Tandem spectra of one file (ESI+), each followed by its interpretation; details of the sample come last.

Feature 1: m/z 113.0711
70.0653 (1.000)(C4H8N+)  96.0807 (0.769)  83.0604 (0.737)(C4H7N2+)  97.0760 (0.360)  72.0809 (0.281)  71.0605 (0.275)(C3H7N2+)  54.0343 (0.200)(C3H4N+)  113.0711 (0.194)(C5H9N2O+ (precursor))  70.0528 (0.190)  85.0760 (0.187)(C4H9N2+)  60.0448 (0.180)(C2H6NO+)  95.0603 (0.179)(C5H7N2+)  58.0655 (0.146)(C3H8N+)  56.0499 (0.118)(C3H6N+)  71.0368 (0.116)  68.0498 (0.092)(C4H6N+)  72.0445 (0.076)(C3H6NO+)  71.0687 (0.070)  59.0607 (0.052)(C2H7N2+)  97.0839 (0.051)  84.0637 (0.047)  59.0369 (0.045)  55.0547 (0.044)(C4H7+)  86.0600 (0.044)(C4H8NO+)
-> Likely formula C5H8N2O ([M+H]+, ion C5H9N2O+). RT = 404 s

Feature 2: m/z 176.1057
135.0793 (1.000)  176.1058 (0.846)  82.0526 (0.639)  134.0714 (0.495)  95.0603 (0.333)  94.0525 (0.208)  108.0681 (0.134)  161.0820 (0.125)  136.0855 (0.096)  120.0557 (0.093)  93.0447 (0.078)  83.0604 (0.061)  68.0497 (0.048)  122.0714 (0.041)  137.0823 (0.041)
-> Ion formula probably C11H14NO+. The call may need more than this one scan. RT = 409 s

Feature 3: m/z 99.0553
99.0553 (1.000)(C4H7N2O+ (precursor))  82.0653 (0.889)  72.0447 (0.654)(C3H6NO+)  56.0500 (0.546)(C3H6N+)  59.0608 (0.361)  58.0656 (0.269)  57.0452 (0.256)(C2H5N2+)  81.0449 (0.234)(C4H5N2+)  58.0292 (0.132)(C2H4NO+)  58.0530 (0.104)  72.0684 (0.095)  85.0397 (0.079)(C3H5N2O+)  54.0343 (0.076)(C3H4N+)  71.0606 (0.068)(C3H7N2+)  83.0605 (0.046)  83.0685 (0.044)  57.0533 (0.037)
-> Likely formula C4H6N2O ([M+H]+, ion C4H7N2O+). RT = 388 s

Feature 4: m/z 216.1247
175.0981 (1.000)(C9H11N4+)  216.1247 (0.931)(C11H14N5+ (precursor))  134.0715 (0.922)(C7H8N3+)  176.0951 (0.445)  176.1078 (0.419)  136.0889 (0.350)  135.0683 (0.331)  173.0822 (0.297)(C9H9N4+)  149.0822 (0.281)(C7H9N4+)  122.0716 (0.269)(C6H8N3+)  107.0605 (0.253)(C6H7N2+)  95.0604 (0.249)(C5H7N2+)  81.0450 (0.248)(C4H5N2+)  135.0805 (0.213)  110.0715 (0.212)(C5H8N3+)  148.0889 (0.208)  180.0768 (0.207)  97.0762 (0.201)(C5H9N2+)  124.0872 (0.189)(C6H10N3+)  163.0979 (0.187)(C8H11N4+)  93.0448 (0.180)(C5H5N2+)  174.0922 (0.170)  109.0760 (0.166)(C6H9N2+)  161.0822 (0.160)(C8H9N4+)  177.1030 (0.153)  83.0605 (0.151)(C4H7N2+)  177.1148 (0.144)  108.0560 (0.144)(C5H6N3+)
-> Ion formula probably C11H14N5+. The call may need more than this one scan. RT = 388 s

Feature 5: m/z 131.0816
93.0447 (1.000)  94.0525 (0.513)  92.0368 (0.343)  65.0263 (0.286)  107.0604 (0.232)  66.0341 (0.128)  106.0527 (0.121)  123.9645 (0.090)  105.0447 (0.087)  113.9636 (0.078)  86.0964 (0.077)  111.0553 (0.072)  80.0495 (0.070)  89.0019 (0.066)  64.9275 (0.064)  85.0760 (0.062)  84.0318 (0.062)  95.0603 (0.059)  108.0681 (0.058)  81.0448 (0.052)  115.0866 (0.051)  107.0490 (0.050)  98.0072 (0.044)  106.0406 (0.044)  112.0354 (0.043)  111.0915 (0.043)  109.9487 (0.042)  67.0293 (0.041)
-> Ion formula probably C5H11N2O2+. RT = 391 s

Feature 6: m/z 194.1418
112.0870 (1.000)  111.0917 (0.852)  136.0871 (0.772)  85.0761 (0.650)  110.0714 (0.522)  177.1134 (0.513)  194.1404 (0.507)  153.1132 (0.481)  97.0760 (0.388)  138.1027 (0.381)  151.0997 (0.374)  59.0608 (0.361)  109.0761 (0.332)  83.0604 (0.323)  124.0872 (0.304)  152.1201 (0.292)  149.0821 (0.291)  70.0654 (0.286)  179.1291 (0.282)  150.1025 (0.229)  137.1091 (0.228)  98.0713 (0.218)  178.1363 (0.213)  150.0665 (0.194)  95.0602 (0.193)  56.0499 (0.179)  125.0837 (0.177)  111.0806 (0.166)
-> By mass alone: 150.1025 C8H12N3+, 111.0917 C6H11N2+, 109.0761 C6H9N2+, 97.0760 C5H9N2+, 95.0602 C5H7N2+, 85.0761 C4H9N2+, 83.0604 C4H7N2+, 59.0608 C2H7N2+. RT = 410 s

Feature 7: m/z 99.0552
82.0652 (1.000)  99.0552 (0.907)(C4H7N2O+ (precursor))  56.0499 (0.554)(C3H6N+)  72.0446 (0.518)(C3H6NO+)  59.0608 (0.325)  58.0655 (0.311)  81.0448 (0.227)(C4H5N2+)  57.0451 (0.216)(C2H5N2+)  58.0291 (0.102)(C2H4NO+)  56.0374 (0.086)  54.0343 (0.075)(C3H4N+)  72.0684 (0.073)  71.0606 (0.070)(C3H7N2+)  58.0529 (0.066)  83.0684 (0.062)  83.0604 (0.046)  85.0396 (0.046)(C3H5N2O+)  70.0653 (0.041)
-> Likely formula C4H6N2O ([M+H]+, ion C4H7N2O+). RT = 398 s

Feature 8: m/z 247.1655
124.0871 (1.000)(C6H10N3+)  161.0821 (0.577)(C8H9N4+)  179.0928 (0.437)  137.0824 (0.315)(C6H9N4+)  220.1192 (0.192)  125.0909 (0.078)  207.0908 (0.071)  165.0771 (0.059)  247.1668 (0.055)(C12H19N6+ (precursor))  148.0869 (0.054)(C8H10N3+)  95.0604 (0.052)(C5H7N2+)  112.0871 (0.050)(C5H10N3+)  205.1203 (0.044)(C9H13N6+)  111.0918 (0.042)(C6H11N2+)  202.1085 (0.041)(C10H12N5+)  162.0879 (0.041)
-> Ion formula probably C12H19N6+. This scan alone may not settle the call. RT = 384 s

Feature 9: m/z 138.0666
98.0712 (1.000)  97.0760 (0.910)  56.0499 (0.846)(C3H6N+)  122.0713 (0.807)  111.0553 (0.697)(C5H7N2O+)  138.0665 (0.438)(C6H8N3O+ (precursor))  121.0761 (0.399)  96.0555 (0.385)(C4H6N3+)  95.0603 (0.382)(C5H7N2+)  69.0450 (0.270)(C3H5N2+)  116.9719 (0.264)  81.0448 (0.248)(C4H5N2+)  111.0917 (0.214)  96.0806 (0.193)  70.0653 (0.192)(C4H8N+)  83.0604 (0.179)(C4H7N2+)  110.0714 (0.159)(C5H8N3+)  99.0552 (0.151)(C4H7N2O+)  58.0655 (0.150)  68.0497 (0.148)(C4H6N+)  82.0652 (0.137)(C5H8N+)  97.0637 (0.136)  97.0396 (0.129)(C4H5N2O+)  58.0291 (0.126)(C2H4NO+)  94.0651 (0.123)  80.0496 (0.122)(C5H6N+)  122.0963 (0.111)  98.0475 (0.110)
-> Ion formula probably C6H8N3O+. RT = 397 s

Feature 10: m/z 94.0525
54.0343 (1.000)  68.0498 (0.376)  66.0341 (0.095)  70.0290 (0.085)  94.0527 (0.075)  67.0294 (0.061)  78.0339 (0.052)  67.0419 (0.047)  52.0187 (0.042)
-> By mass alone: 78.0339 C5H4N+, 67.0294 C3H3N2+, 66.0341 C4H4N+, 54.0343 C3H4N+. RT = 389 s

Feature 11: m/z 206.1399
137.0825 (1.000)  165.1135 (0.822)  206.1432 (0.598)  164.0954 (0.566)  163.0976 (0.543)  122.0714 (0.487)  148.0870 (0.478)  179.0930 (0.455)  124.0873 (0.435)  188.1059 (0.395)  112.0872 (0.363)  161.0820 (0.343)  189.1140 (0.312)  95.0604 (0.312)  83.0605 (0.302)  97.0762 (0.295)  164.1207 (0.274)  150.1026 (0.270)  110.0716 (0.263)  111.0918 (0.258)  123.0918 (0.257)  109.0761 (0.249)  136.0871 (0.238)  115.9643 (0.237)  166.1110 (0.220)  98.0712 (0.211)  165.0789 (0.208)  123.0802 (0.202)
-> Mass differences fit NH3 to 189.1140, C2H7N to 161.0820. By mass alone: 123.0918 C7H11N2+, 111.0918 C6H11N2+, 109.0761 C6H9N2+, 98.0712 C4H8N3+, 97.0762 C5H9N2+, 95.0604 C5H7N2+, 83.0605 C4H7N2+. RT = 384 s

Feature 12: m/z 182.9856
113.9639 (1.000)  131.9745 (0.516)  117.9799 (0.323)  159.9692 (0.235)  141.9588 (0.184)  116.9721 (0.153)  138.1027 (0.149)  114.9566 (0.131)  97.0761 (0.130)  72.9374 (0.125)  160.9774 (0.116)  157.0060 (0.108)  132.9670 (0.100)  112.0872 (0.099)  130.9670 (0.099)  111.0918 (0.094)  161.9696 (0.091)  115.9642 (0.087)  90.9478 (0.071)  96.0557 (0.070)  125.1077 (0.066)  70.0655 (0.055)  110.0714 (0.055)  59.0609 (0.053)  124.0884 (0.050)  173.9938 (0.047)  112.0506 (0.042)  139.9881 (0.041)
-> Reads as inorganic or metal-containing ion. RT = 386 s

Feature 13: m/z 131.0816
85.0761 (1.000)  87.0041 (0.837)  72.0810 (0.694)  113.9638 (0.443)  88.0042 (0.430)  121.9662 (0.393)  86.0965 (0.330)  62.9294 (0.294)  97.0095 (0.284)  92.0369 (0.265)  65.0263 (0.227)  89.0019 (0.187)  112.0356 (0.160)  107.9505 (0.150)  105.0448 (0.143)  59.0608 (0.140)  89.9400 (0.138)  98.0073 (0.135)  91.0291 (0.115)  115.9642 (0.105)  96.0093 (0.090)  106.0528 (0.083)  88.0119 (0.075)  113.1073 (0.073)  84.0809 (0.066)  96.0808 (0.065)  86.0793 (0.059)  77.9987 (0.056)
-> Likely formula C5H10N2O2 ([M+H]+, ion C5H11N2O2+). Much of the strong signal is not assigned to this ion. RT = 379 s

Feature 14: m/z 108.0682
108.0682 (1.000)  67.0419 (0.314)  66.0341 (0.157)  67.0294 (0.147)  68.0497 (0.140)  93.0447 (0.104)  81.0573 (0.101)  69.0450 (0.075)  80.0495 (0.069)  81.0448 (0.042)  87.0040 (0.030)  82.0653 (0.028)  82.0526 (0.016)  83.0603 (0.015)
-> Mass differences fit HCN to 81.0573. By mass alone: 93.0447 C5H5N2+, 81.0448 C4H5N2+, 80.0495 C5H6N+, 69.0450 C3H5N2+, 68.0497 C4H6N+, 67.0294 C3H3N2+, 66.0341 C4H4N+. RT = 398 s

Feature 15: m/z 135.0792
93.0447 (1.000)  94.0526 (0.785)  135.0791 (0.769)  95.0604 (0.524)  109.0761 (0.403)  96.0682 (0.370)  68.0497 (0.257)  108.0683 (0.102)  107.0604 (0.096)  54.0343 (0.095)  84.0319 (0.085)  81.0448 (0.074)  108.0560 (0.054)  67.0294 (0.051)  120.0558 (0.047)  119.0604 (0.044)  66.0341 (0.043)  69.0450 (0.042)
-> Mass differences fit HCN to 108.0683. By mass alone: 107.0604 C6H7N2+, 95.0604 C5H7N2+, 93.0447 C5H5N2+, 81.0448 C4H5N2+, 68.0497 C4H6N+, 67.0294 C3H3N2+. RT = 408 s

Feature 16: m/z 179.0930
137.0824 (1.000)(C6H9N4+)  95.0604 (0.260)(C5H7N2+)  179.0929 (0.168)(C8H11N4O+ (precursor))  138.1028 (0.131)  136.0872 (0.113)(C7H10N3+)  110.0714 (0.107)(C5H8N3+)  112.0871 (0.084)(C5H10N3+)  138.0859 (0.074)  97.0761 (0.072)(C5H9N2+)  122.0714 (0.070)(C6H8N3+)  81.0449 (0.067)(C4H5N2+)  139.0979 (0.067)  96.0556 (0.066)(C4H6N3+)  120.0558 (0.062)(C6H6N3+)  162.1024 (0.053)  68.0498 (0.053)(C4H6N+)  111.0917 (0.051)(C6H11N2+)  161.0819 (0.048)(C8H9N4+)
-> Likely formula C8H10N4O ([M+H]+, ion C8H11N4O+). RT = 402 s

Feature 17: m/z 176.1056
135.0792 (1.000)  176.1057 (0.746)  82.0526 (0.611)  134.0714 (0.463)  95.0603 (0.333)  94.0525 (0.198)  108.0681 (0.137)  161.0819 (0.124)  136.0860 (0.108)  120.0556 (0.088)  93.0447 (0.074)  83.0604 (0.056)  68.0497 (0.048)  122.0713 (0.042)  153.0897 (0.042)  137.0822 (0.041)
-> By mass alone: 136.0860 C7H10N3+. RT = 399 s

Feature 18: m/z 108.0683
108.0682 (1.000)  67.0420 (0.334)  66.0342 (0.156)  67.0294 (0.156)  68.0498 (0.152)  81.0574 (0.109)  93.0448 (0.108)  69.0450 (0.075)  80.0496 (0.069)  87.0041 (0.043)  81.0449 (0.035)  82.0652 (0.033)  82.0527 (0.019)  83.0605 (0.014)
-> Mass differences fit HCN to 81.0574. By mass alone: 93.0448 C5H5N2+, 81.0449 C4H5N2+, 80.0496 C5H6N+, 69.0450 C3H5N2+, 68.0498 C4H6N+, 67.0294 C3H3N2+, 66.0342 C4H4N+. RT = 384 s

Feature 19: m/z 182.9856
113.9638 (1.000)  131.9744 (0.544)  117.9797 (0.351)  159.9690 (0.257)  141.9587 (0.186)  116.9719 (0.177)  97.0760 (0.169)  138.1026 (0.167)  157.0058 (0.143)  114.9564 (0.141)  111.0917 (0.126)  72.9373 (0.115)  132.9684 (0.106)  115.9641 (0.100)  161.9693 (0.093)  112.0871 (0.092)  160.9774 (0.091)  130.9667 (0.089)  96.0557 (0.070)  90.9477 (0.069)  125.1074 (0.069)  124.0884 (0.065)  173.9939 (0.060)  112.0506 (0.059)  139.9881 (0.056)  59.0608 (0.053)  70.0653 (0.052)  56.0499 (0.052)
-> Reads as inorganic or metal-containing ion. RT = 409 s

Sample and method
Organism or sample type: Mus musculus
Acquired on: Q-Exactive
Preparation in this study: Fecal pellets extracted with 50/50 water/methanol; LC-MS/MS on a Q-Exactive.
Treatment: intermittent hypoxia (IHH)
Setting: In chamber
Dose: 8 weeks
Latitude and longitude as deposited: 32.84 N, 117.26 W
Medium: high-fat diet
Time: collection 9
Genotype: LDLR knockout
Extract: 50/50 water/methanol
Material: feces
Cage: 2
Data set: Mouse Fecal Metabolites
Tags: Mouse, Fecal, Feces
